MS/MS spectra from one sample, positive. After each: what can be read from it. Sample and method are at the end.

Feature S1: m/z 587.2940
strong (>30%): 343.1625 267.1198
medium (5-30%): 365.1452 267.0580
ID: Candidate ion formulas, none certain: C29H44N2NaO9+ 0.13. Retention time: 11.6 min.

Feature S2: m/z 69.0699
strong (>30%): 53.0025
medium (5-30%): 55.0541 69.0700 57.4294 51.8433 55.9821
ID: Ion formula C5H9+; adduct and structure open. May be an in-source fragment. Retention time: 12.1 min.

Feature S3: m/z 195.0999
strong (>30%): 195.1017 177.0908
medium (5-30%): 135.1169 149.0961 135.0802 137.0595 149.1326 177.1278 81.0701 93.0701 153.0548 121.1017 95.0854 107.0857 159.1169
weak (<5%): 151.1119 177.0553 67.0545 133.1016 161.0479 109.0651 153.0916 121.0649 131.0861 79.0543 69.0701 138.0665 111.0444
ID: Small ions: 153.0548 C8H9O3+, 151.1119 C10H15O+, 149.0961 C10H13O+, 138.0665 C6H8N3O+, 135.1169 C10H15+, 135.0802 C9H11O+, 121.0649 C8H9O+, 109.0651 C7H9O+, 107.0857 C8H11+, 95.0854 C7H11+, 93.0701 C7H9+, 81.0701 C6H9+, 79.0543 C6H7+, 69.0701 C5H9+, 67.0545 C5H7+. Retention time: 11.7 min.

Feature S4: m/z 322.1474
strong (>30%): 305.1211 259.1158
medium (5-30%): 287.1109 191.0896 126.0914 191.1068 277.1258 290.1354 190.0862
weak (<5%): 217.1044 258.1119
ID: Candidate ion formulas, none certain: C17H24NO3S+ 0.50. The first would be C17H23NO3S as [M+H]+. Under C17H24NO3S+: fragment formulas: 305.1211 C17H21O3S+, 287.1109 C17H19O2S+, 277.1258 C16H21O2S+, 259.1158 C16H19OS+, 258.1119 C15H16NO3+, 217.1044 C14H17S+, 191.1068 C12H15O2+, 191.0896 C12H15S+, 190.0862 C11H12NO2+, 126.0914 C7H12NO+. Neutral losses: NH3 to 305.1211, H2O + NH3 to 287.1109. Retention time: 11.6 min.

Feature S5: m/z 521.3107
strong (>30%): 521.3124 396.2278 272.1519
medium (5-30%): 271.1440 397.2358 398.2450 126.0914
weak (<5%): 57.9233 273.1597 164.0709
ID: Best ion formula, uncertain: C29H45O8+. This ion alone may not settle the call. Some main peaks are unassigned, so the spectrum may be mixed. Retention time: 11.6 min.

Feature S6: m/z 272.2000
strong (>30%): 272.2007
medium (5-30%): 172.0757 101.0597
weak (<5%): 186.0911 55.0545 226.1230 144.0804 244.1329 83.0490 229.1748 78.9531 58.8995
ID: Small ions: 144.0804 C10H10N+, 83.0490 C5H7O+, 55.0545 C4H7+. Retention time: 11.7 min.

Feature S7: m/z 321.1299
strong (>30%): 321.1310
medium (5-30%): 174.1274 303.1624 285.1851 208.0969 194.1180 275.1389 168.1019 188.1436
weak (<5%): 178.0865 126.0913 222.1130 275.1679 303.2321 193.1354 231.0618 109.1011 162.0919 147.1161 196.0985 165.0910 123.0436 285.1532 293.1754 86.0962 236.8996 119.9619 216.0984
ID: Neutral losses: HCl to 285.1532. Small ions: 126.0913 C7H12NO+, 123.0436 C7H7O2+, 109.1011 C8H13+, 86.0962 C5H12N+. Possible markers: 86.0962 (leucine or isoleucine immonium). Retention time: 11.9 min.

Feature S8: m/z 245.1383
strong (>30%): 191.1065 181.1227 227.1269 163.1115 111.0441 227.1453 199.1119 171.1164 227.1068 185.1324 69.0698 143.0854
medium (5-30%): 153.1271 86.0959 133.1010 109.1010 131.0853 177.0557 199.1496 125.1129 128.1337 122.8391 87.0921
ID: Neutral losses: H2O to 227.1269, 3 H2O to 191.1065, CH2O2 + H2O to 181.1227. Small ions: 153.1271 C10H17O+, 111.0441 C6H7O2+, 109.1010 C8H13+, 87.0921 C4H11N2+, 86.0959 C5H12N+, 69.0698 C5H9+. Possible markers: 86.0959 (leucine or isoleucine immonium). Retention time: 11.6 min.

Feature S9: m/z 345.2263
strong (>30%): 291.1953 [C18H27O3+ (loss of 3 H2O)] 163.0754 [C10H11O2+]
medium (5-30%): 123.0803 [C8H11O+] 299.1642 273.1658 220.0966 327.1213 327.1612 217.1591 [C15H21O+] 149.0962 [C10H13O+] 83.0855 [C6H11+] 281.1538 273.1895 92.0776 93.0700 [C7H9+] 271.1699 92.0826 126.0915 255.1738 [C18H23O+ (loss of H10O5)] 221.1533
weak (<5%): 327.2289 81.0699 [C6H9+] 178.0852 57.0338 [C3H5O+] 259.1707 55.0182 [C3H3O+]
ID: Best ion formula, uncertain: C18H33O6+. Confidence 0.64. Retention time: 11.9 min.
Candidates for C18H32O6 [M+H]+, with the chance of each: delta14-9-PhytoF, CCC(O)C=CC(O)C1CC(O)C(CCCCCCCC(=O)O)O1, p=22%; delta14-10-PhytoF, CCC(O)C=CC1OC(C(O)CCCCCCCC(=O)O)CC1O, p=7%; something else, p=71%

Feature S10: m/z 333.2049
strong (>30%): 287.2003 [C19H27O2+ (loss of CH2O2)] 315.1980 259.2054 [C18H27O+ (loss of C2H2O3)] 333.2064 [C20H29O4+ precursor]
medium (5-30%): 269.1896 [C19H25O+ (loss of CH2O2 + H2O)] 232.1205 315.1240 259.0962 241.1219 315.1679 297.1841 [C20H25O2+ (loss of 2 H2O)] 126.0915 259.1328 [C16H19O3+ (loss of C4H10O)] 287.1284 273.1578 243.1378 [C16H19O2+ (loss of C4H10O2)] 291.1334 133.1013 [C10H13+] 166.0865 303.1960 [C19H27O3+ (loss of CH2O)] 297.2197 233.1283 180.1019
weak (<5%): 159.1165 [C12H15+] 297.1509 140.0704 291.1686 93.0698 [C7H9+]
ID: Best ion formula, uncertain: C20H29O4+. Confidence 0.89. Retention time: 12.0 min.

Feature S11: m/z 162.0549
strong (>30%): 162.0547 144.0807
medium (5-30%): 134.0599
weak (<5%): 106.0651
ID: C9H8NO2+; most likely C9H7NO2 as [M+H]+. No structure assigned. Retention time: 11.7 min.

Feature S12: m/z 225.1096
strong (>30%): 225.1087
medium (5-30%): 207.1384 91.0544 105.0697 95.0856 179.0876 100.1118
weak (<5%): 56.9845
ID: Ion formula C10H18NaO4+; adduct and structure open. This ion alone may not settle the call. Retention time: 12.1 min.

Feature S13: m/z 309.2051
strong (>30%): 291.1958 [C18H27O3+ (loss of H2O)] 126.0913 273.1844 [C18H25O2+ (loss of 2 H2O)] 309.2057 [C18H29O4+ precursor] 291.1679 81.0699 [C6H9+] 109.0646 [C7H9O+] 83.0852 [C6H11+]
medium (5-30%): 95.0856 [C7H11+] 166.0863 123.0806 [C8H11O+] 107.0856 [C8H11+] 99.0804 [C6H11O+] 133.1011 [C10H13+] 121.1011 [C9H13+] 161.0958 [C11H13O+] 119.0856 [C9H11+] 67.0544 [C5H7+] 157.1009 [C12H13+] 127.0750 [C7H11O2+] 57.0337 [C3H5O+] 95.0492 [C6H7O+] 151.1120 [C10H15O+] 105.0699 [C8H9+] 93.0698 [C7H9+] 55.0545 [C4H7+] 165.0905 [C10H13O2+] 125.0956 [C8H13O+]
ID: Best ion formula, uncertain: C18H29O4+. Confidence 0.89. Retention time: 12.0 min.

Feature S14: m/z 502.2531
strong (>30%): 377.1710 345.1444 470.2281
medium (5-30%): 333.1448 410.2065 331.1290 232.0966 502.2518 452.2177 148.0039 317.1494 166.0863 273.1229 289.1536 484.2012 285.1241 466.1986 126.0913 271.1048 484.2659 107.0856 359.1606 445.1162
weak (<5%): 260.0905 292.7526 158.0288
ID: Neutral losses: CH4O to 470.2281. Small ions: 126.0913 C7H12NO+, 107.0856 C8H11+. Retention time: 12.0 min.

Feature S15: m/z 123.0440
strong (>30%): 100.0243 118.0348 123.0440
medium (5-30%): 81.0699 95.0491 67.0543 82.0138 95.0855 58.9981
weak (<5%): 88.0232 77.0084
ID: Best ion formula, uncertain: C7H7O2+. May be an in-source fragment. Some main peaks are unassigned, so the spectrum may be mixed. Retention time: 11.7 min.

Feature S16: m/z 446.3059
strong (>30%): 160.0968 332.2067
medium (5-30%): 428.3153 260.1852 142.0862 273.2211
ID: Small ions: 160.0968 C7H14NO3+, 142.0862 C7H12NO2+. Retention time: 11.9 min.

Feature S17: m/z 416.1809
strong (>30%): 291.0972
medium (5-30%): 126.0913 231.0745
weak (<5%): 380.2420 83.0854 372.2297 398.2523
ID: Candidate ion formulas, none certain: C21H26N3O6+ 0.63. The first would be C21H25N3O6 as [M+H]+. Under C21H26N3O6+: fragments: 291.0972 C14H15N2O5+, 126.0913 C7H12NO+, 83.0854 C6H11+. Retention time: 11.9 min.

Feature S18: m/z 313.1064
strong (>30%): 295.0962 [C18H15O4+ (loss of H2O)] 277.0858 [C18H13O3+ (loss of 2 H2O)]
medium (5-30%): 107.0491 [C7H7O+] 249.0907 [C17H13O2+ (loss of CH2O2 + H2O)] 313.1072 [C18H17O5+ precursor] 151.0756 [C9H11O2+]
ID: C18H17O5+; most likely C18H16O5 as [M+H]+. No structure assigned. Confidence 0.84. Retention time: 11.5 min.

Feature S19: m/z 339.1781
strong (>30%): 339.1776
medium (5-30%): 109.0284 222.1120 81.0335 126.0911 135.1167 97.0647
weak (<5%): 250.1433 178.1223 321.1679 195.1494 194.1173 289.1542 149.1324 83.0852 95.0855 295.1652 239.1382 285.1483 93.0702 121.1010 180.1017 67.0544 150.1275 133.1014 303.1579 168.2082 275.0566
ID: Candidate ion formulas, none certain: C12H28N4O5P+ 0.31. Neutral losses: H2O to 321.1679, 2 H2O to 303.1579. Small ions: 150.1275 C10H16N+, 149.1324 C11H17+, 135.1167 C10H15+, 133.1014 C10H13+, 126.0911 C7H12NO+, 121.1010 C9H13+, 109.0284 C6H5O2+, 97.0647 C6H9O+, 95.0855 C7H11+, 93.0702 C7H9+, 83.0852 C6H11+, 81.0335 C5H5O+, 67.0544 C5H7+. Retention time: 11.9 min.

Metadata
Source: Homo sapiens
Method: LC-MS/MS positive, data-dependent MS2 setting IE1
Treatment: vegan diet
Material: stool
Extract: lyophilized
Title: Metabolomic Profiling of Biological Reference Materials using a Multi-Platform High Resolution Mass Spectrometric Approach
